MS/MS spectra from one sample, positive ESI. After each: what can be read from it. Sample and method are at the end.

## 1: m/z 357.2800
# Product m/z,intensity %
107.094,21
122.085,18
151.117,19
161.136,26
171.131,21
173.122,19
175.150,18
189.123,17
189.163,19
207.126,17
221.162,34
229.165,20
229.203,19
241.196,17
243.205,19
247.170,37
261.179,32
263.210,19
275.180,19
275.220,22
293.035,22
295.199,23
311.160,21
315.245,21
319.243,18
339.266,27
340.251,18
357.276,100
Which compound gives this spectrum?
Tentative composition C24H37O2+. A better scan would help confirm this. Some main peaks are unassigned, so the spectrum may be mixed. Retention time: 5.4 min.

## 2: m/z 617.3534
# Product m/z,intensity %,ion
97.102,28,C7H13+
109.104,19,
143.111,20,
149.061,45,C9H9O2+
171.103,42,C9H15O3+
189.111,26,C9H17O4+
193.124,22,C12H17O2+
217.123,24,C14H17O2+
227.125,98,
241.139,27,
267.061,21,
275.167,20,C17H23O3+
313.176,26,
345.058,20,
367.206,21,
397.226,21,C21H33O7+
411.234,100,C22H35O7+
415.227,32,
416.238,34,
429.248,84,C22H37O8+
469.050,27,
563.315,26,C31H47O9+ loss of 3 H2O
581.328,48,C31H49O10+ loss of 2 H2O
582.334,23,
583.329,27,
599.339,33,C31H51O11+ loss of H2O
615.349,22,
615.399,20,
What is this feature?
Tentative composition C31H53O12+. Retention time: 5.4 min.

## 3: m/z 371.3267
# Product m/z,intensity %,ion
91.048,8,
97.099,6,
105.037,8,
107.086,6,C8H11+
132.069,6,
141.070,7,C11H9+
141.089,6,
149.059,17,C9H9O2+
185.114,6,
189.112,13,
226.127,8,
227.126,5,
259.174,5,
263.252,6,
266.968,6,
268.189,6,
268.263,100,C17H34NO+
269.268,23,
282.282,27,C18H36NO+ loss of C3H7NO2
283.286,11,
285.221,6,
291.113,6,
303.127,8,
307.239,6,
338.373,6,
354.290,7,
355.255,12,
371.329,38,C21H43N2O3+ (precursor)
Which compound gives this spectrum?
Ion formula C21H43N2O3+; adduct and structure open. Likely class: Carboxylic acids and derivatives. A better scan would help confirm this. Retention time: 5.4 min.

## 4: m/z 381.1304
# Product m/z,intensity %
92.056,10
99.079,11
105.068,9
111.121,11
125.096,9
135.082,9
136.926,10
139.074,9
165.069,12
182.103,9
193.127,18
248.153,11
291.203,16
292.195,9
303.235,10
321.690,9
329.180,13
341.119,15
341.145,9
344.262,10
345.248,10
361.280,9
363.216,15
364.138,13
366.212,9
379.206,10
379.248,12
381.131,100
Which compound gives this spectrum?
Tentative composition C20H22NaO6+. Another ion of the same compound would help confirm this. Some main peaks are unassigned, so the spectrum may be mixed. Retention time: 5.4 min.

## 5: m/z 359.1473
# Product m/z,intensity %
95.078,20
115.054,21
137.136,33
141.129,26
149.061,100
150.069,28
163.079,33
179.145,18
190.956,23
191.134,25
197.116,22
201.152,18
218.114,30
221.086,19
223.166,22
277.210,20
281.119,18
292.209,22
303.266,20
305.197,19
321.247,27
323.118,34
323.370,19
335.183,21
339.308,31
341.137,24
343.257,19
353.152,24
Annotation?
Tentative composition C20H23O6+. A better scan would help confirm this. Some main peaks are unassigned, so the spectrum may be mixed. Retention time: 5.5 min.

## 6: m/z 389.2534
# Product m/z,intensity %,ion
95.084,23,C7H11+
97.102,21,C7H13+
107.082,19,
108.080,34,
125.039,25,
125.097,76,C8H13O+
127.112,26,C8H15O+
135.117,20,C10H15+
140.147,20,
145.122,19,C8H17O2+
149.132,22,C11H17+
167.109,19,
171.099,29,
197.111,21,
199.135,20,C11H19O3+
201.151,100,C11H21O3+
202.159,21,
209.158,20,
209.201,24,
219.156,35,
227.126,31,C12H19O4+
228.133,30,
245.138,60,C12H21O5+
246.143,21,
284.102,21,
287.256,22,C17H35O3+
293.204,22,
371.244,58,C20H35O6+ loss of H2O
What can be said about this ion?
Tentative composition C20H37O7+. Retention time: 5.5 min.

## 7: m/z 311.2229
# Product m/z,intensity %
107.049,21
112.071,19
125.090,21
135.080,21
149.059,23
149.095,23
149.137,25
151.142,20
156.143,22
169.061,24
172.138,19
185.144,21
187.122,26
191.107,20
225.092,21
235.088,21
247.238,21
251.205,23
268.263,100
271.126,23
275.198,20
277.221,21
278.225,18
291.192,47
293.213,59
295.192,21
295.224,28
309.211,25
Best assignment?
Tentative composition C18H31O4+. A better scan would help confirm this. Some main peaks are unassigned, so the spectrum may be mixed. Retention time: 5.5 min.

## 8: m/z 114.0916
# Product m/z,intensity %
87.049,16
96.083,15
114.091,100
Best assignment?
Ion formula C6H12NO+; adduct and structure open. A better scan would help confirm this. Retention time: 5.5 min.

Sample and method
Organism or sample type: Homo sapiens
Instrument: maXis
Study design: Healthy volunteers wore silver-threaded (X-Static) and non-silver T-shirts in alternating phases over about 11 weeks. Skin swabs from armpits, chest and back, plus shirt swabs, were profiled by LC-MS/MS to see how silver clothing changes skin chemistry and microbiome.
Run details: time: Week 11; clinical group: healthy; method: reverse phase C18, positive ESI, Maxis Impact II; material: skin swab, lower back
Study: Lululemon clothes study
MassIVE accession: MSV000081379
